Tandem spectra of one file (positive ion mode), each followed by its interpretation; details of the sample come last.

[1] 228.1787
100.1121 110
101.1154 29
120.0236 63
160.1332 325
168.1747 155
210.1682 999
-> Losses from the precursor: H2O to 210.1682. Tentative composition C12H23N2O2+. What was isolated is the M+1 isotope of that ion. Eluted at 32.5 min.

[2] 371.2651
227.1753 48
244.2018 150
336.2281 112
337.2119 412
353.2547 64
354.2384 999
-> Losses from the precursor: NH3 to 354.2384, H2O + NH3 to 336.2281. Peaks explained: 354.2384 C18H32N3O4+, 353.2547 C18H33N4O3+, 336.2281 C18H30N3O3+, 244.2018 C12H26N3O2+. Tentatively N'-[6-[(6-amino-6-oxohexanoyl)amino]hexyl]hexanediamide, NC(=O)CCCCC(=O)NCCCCCCNC(=O)CCCCC(N)=O or a related isomer (C18H34N4O4, [M+H]+). Estimated probability 0.50. Eluted at 19.7 min.
Candidates for C18H34N4O4 [M+H]+, with the chance of each: N'-[6-[(6-amino-6-oxohexanoyl)amino]hexyl]hexanediamide, NC(=O)CCCCC(=O)NCCCCCCNC(=O)CCCCC(N)=O, p=0.23; not listed, p=0.77

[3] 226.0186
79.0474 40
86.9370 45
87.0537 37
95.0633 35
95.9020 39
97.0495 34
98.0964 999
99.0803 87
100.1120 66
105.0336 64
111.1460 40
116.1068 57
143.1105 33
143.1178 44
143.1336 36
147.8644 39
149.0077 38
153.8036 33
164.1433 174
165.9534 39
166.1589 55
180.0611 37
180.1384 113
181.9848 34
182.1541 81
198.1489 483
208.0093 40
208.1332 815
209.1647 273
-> Formula: undetermined. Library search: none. Eluted at 26.9 min.

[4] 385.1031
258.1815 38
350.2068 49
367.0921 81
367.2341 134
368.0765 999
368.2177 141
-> Losses from the precursor: NH3 to 368.0765. Formula candidates: C19H17N2O7+ (score 0.81, explains 35%). Assuming C19H17N2O7+: main product ions: 368.0765 C19H14NO7+, 367.0921 C19H15N2O6+. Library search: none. Eluted at 23.2 min.

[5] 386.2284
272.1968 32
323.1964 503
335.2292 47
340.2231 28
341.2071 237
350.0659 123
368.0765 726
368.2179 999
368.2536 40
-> Losses from the precursor: H2O to 368.2179, CH3NO to 341.2071. Formula: undetermined. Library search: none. Eluted at 33.7 min.

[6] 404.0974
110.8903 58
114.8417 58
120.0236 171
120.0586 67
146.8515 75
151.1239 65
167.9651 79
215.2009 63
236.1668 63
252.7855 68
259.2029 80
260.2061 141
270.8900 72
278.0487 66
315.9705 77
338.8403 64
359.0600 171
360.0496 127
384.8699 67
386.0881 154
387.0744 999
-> Losses from the precursor: H2O to 386.0881. Formula candidates: C18H18F3KN3O2+ (score 0.11, explains 49%); C17H18ClF3N3O3+ (score 0.11, explains 49%). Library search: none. Eluted at 38.1 min.

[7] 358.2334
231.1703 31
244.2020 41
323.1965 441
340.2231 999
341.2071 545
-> Losses from the precursor: NH3 to 341.2071, H2O to 340.2231, H2O + NH3 to 323.1965. Assigned ions: 341.2071 C17H29N2O5+, 340.2231 C17H30N3O4+, 323.1965 C17H27N2O4+. Ion C17H32N3O5+, likely [M+H]+ of C17H31N3O5; structure open. Estimated probability 0.87. Eluted at 24.3 min.

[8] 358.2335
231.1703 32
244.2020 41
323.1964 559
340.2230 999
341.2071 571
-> Losses from the precursor: NH3 to 341.2071, H2O to 340.2230, H2O + NH3 to 323.1964. Ion C17H32N3O5+, likely [M+H]+ of C17H31N3O5; structure open. Estimated probability 0.87. Eluted at 25.5 min.

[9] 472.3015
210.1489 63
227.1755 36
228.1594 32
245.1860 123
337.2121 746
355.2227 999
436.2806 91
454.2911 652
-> Losses from the precursor: H2O to 454.2911. Formula candidates: C23H42N3O7+ (score 0.57, explains 95%). If right, neutral C23H41N3O7, [M+H]+. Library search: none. Eluted at 37.1 min.

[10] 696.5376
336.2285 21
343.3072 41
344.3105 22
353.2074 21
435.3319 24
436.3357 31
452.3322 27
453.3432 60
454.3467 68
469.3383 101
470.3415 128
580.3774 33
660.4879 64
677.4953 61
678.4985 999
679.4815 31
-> Tentative composition C36H70N7O6+. This ion alone may not settle the call. Eluted at 42.9 min.

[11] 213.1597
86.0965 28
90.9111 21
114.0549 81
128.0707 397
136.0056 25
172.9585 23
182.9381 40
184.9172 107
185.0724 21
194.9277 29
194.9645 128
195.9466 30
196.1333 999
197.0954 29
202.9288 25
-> Losses from the precursor: NH3 to 196.1333. Tentative composition C11H21N2O2+. Possibly formed in the source. Estimated probability 0.75. Eluted at 25.2 min.

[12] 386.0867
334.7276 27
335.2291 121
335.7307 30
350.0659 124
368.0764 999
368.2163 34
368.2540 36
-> Losses from the precursor: H2O to 368.0764, 2 H2O to 350.0659. Fragments: 368.0764 C19H14NO7+, 350.0659 C19H12NO6+. Tentative composition C19H16NO8+. Estimated probability 0.58. Eluted at 34.8 min.

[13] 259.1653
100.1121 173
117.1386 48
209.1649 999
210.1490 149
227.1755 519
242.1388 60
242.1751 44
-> Peaks explained: 242.1388 C12H20NO4+, 117.1386 C6H17N2+, 100.1121 C6H14N+. Ion C12H23N2O4+, likely [M+H]+ of C12H22N2O4; structure open. Eluted at 22.5 min.

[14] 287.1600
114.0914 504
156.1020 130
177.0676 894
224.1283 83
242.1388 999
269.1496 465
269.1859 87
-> Losses from the precursor: H2O to 269.1496, CH3NO to 242.1388. Assigned ions: 242.1388 C12H20NO4+, 114.0914 C6H12NO+. Tentative composition C13H23N2O5+. Estimated probability 0.81. Eluted at 28.0 min.

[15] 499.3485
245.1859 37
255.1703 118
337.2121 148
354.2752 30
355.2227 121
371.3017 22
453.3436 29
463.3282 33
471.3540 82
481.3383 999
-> Losses from the precursor: H2O to 481.3383. Formula candidates: C25H47N4O6+ (score 0.58, explains 100%); C23H52N2O7P+ (score 0.09, explains 100%). If right, neutral C25H46N4O6, [M+H]+. Assuming C25H47N4O6+: fragments: 481.3383 C25H45N4O5+, 337.2121 C18H29N2O4+. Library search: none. Eluted at 39.3 min.

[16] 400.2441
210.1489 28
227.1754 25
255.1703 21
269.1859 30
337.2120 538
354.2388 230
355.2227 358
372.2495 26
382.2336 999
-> Losses from the precursor: H2O to 382.2336, CH3NO to 355.2227, CH2O2 to 354.2388. Fragments: 382.2336 C19H32N3O5+, 355.2227 C18H31N2O5+, 354.2388 C18H32N3O4+, 337.2120 C18H29N2O4+. Tentative composition C19H34N3O6+. Estimated probability 0.65. Eluted at 36.3 min.

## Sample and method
Source given for the study: environmental samples
Mass spectrometer: LTQ Orbitrap Velos Pro
Sample metadata: treatment: DBNPA biocide; microcosm type: abiotic; setting: East Elk stream; health: hydraulic fracturing unimpacted; material: stream water; time: day 21
Title: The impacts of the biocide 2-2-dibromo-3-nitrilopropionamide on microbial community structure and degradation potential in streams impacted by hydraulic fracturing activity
